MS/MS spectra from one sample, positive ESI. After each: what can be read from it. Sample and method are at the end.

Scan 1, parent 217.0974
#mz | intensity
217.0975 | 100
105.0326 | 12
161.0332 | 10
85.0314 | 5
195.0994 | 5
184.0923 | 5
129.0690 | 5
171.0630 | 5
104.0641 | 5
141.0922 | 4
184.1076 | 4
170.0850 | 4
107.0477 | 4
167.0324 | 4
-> Tentative composition C12H13N2O2+. This scan alone may not settle the call. Eluted at 3.8 min.

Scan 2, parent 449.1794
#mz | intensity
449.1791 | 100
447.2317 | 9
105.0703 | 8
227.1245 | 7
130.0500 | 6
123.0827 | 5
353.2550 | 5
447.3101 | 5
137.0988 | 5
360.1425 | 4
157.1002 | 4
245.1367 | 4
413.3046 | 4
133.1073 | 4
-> Tentative composition C21H30NaO9+. Eluted at 3.8 min.

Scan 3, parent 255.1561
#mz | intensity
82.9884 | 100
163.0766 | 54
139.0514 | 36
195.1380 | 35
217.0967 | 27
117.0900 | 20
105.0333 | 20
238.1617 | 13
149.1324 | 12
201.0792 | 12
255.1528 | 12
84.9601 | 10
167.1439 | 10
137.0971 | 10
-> No confident formula. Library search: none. Eluted at 3.8 min.

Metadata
Species: Homo sapiens
Instrument: maXis
Preparation in this study: Stool extracted with ethanol/methanol, diluted 2x, injected in 50% MeOH. Bruker maXis Impact, C18 reversed-phase UHPLC, positive-mode LC-MS/MS.
Sample metadata: material: stool; treatment: antibiotic use within <1 month; extract: 90% EtOH; clinical group: vaginal birth
Study: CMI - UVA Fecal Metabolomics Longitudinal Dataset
